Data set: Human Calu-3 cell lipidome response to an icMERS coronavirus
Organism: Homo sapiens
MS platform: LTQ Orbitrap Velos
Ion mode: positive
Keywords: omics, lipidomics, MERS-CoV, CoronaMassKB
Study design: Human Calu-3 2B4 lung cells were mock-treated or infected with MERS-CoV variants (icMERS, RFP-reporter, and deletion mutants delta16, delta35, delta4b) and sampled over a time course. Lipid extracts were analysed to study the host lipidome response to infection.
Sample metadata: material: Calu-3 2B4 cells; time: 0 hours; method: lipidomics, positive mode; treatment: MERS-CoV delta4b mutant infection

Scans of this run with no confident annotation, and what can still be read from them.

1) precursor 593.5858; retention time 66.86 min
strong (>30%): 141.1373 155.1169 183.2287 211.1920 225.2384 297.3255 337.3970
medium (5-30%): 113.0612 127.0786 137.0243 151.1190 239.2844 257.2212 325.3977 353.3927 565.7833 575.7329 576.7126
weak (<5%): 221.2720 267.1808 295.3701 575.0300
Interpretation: Ion formula probably C39H77O3+. This scan alone may not settle the call. Some main peaks are unassigned, so the spectrum may be mixed.

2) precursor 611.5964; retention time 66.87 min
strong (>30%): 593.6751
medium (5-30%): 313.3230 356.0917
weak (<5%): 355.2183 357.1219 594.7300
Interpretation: Likely inorganic or metal-containing ion.

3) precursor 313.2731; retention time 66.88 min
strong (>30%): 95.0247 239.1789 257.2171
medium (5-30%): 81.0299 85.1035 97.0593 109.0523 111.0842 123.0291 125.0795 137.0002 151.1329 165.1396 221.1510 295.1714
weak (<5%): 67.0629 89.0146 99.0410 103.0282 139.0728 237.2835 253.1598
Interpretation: Ion formula probably C19H37O3+. This scan alone may not settle the call. Some main peaks are unassigned, so the spectrum may be mixed.

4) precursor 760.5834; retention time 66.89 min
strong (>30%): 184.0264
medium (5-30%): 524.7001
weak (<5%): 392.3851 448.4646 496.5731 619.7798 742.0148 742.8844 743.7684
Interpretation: Ion formula C42H83NO8P+; adduct and structure open. This scan alone may not settle the call. Some main peaks are unassigned, so the spectrum may be mixed.

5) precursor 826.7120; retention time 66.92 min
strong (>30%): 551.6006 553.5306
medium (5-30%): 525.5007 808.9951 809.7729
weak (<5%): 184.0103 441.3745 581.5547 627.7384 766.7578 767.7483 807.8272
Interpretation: Ion formula C49H96NO8+; adduct and structure open. This scan alone may not settle the call.

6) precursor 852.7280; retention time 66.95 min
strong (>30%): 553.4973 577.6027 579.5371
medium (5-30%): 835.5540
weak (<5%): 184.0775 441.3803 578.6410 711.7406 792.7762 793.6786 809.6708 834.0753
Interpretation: Ion formula probably C51H98NO8+. This scan alone may not settle the call.

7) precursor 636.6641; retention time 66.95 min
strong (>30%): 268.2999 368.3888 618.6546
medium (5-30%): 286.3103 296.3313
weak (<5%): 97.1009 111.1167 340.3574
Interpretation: [M+H]+ of C42H85NO2; a weak lead is N-[(2S,3R)-3-hydroxyoctadecan-2-yl]tetracosanamide, CCCCCCCCCCCCCCCCCCCCCCCC(=O)NC(C)C(O)CCCCCCCCCCCCCCC or something close to it.
Annotated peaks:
  m/z 618.6546 C42H84NO+ (loss of H2O)
  m/z 368.3888 C24H50NO+
  m/z 296.3313 C20H42N+
  m/z 286.3103 C18H40NO+
  m/z 268.2999 C18H38N+
Candidates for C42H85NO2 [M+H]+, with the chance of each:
  N-[(2S,3R)-3-hydroxyoctadecan-2-yl]tetracosanamide, CCCCCCCCCCCCCCCCCCCCCCCC(=O)NC(C)C(O)CCCCCCCCCCCCCCC (53%)
  N-(1-hydroxyoctadecan-2-yl)tetracosanamide, CCCCCCCCCCCCCCCCCCCCCCCC(=O)NC(CO)CCCCCCCCCCCCCCCC (5%)
  other (42%)

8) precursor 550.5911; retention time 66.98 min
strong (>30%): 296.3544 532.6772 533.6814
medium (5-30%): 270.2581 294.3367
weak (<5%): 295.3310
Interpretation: Ion formula C37H76NO+; adduct and structure open. This scan alone may not settle the call.

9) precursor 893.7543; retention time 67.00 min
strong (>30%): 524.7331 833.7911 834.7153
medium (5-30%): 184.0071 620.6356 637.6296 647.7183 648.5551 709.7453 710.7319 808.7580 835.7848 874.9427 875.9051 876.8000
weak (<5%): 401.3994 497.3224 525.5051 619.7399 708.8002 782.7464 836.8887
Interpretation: Ion formula probably C53H101N2O8+. This ion alone may not settle the call.

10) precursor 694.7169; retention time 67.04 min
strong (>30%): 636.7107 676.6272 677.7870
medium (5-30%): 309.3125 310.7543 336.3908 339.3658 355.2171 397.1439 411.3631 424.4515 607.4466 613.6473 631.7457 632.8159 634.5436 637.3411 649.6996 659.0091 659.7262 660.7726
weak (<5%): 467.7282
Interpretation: Likely inorganic or metal-containing ion.

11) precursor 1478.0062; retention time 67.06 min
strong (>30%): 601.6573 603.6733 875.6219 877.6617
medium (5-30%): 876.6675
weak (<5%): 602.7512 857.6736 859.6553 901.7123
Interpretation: Ion formula probably C81H148NaO17P2+. This scan alone may not settle the call. Some main peaks are unassigned, so the spectrum may be mixed.

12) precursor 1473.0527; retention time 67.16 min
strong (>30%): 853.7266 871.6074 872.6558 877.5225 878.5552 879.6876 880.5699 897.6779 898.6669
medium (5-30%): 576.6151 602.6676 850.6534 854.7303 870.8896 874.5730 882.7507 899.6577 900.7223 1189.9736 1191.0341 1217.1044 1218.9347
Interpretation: Ion formula probably C81H152NO17P2+. Some main peaks are unassigned, so the spectrum may be mixed.

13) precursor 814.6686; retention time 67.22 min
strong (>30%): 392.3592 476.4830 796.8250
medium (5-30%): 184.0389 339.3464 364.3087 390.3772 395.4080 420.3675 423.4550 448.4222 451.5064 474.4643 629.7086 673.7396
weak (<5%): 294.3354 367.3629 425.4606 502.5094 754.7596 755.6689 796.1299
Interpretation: Ion formula C47H93NO7P+; adduct and structure open. This scan alone may not settle the call.

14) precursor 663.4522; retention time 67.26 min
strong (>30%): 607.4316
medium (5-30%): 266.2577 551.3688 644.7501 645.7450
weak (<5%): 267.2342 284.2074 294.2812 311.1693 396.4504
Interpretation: Ion formula C42H64O4P+; adduct and structure open. This scan alone may not settle the call.

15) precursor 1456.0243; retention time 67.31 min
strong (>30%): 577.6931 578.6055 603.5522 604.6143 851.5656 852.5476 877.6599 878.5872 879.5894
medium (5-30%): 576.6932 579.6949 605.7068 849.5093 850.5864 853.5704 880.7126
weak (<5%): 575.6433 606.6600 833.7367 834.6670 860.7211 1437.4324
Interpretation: Ion formula probably C81H149O17P2+. This ion alone may not settle the call. Some main peaks are unassigned, so the spectrum may be mixed.

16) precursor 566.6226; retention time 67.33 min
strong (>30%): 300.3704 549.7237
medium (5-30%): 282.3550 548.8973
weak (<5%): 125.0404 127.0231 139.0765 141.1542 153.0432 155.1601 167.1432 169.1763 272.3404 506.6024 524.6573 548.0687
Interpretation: Ion formula probably C38H80NO+. This scan alone may not settle the call. Some main peaks are unassigned, so the spectrum may be mixed.

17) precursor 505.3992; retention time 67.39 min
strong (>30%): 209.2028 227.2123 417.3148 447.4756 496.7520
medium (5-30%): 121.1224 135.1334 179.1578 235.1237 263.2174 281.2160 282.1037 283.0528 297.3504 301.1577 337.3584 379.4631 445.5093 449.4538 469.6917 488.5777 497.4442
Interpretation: Ion formula probably C30H53N2O4+. This scan alone may not settle the call.

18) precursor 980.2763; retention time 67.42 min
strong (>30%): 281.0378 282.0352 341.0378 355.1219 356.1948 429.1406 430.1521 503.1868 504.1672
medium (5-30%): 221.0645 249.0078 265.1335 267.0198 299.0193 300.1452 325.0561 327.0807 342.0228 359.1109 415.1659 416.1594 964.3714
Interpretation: Likely siloxane background ion. This scan alone may not settle the call.

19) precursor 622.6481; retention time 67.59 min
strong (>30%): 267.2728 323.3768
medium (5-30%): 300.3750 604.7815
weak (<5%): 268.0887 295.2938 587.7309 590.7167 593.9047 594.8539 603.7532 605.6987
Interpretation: Ion formula probably C41H84NO2+. This scan alone may not settle the call. Some main peaks are unassigned, so the spectrum may be mixed.

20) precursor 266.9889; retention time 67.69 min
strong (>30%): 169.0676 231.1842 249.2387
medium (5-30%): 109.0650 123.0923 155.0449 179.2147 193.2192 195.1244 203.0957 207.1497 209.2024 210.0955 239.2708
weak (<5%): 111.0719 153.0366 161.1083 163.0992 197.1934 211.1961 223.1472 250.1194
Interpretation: Likely inorganic or metal-containing ion. This scan alone may not settle the call.

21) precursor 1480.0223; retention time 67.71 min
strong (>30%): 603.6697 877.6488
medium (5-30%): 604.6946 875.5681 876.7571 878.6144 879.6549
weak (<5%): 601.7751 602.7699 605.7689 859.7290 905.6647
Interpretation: Ion formula probably C81H150NaO17P2+. This scan alone may not settle the call. Some main peaks are unassigned, so the spectrum may be mixed.

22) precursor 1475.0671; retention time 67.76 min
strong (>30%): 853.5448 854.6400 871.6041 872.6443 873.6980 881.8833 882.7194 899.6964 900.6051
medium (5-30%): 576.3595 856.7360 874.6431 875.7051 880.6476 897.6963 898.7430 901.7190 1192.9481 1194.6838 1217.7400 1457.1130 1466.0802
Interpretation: Ion formula probably C81H154NO17P2+. Some main peaks are unassigned, so the spectrum may be mixed.
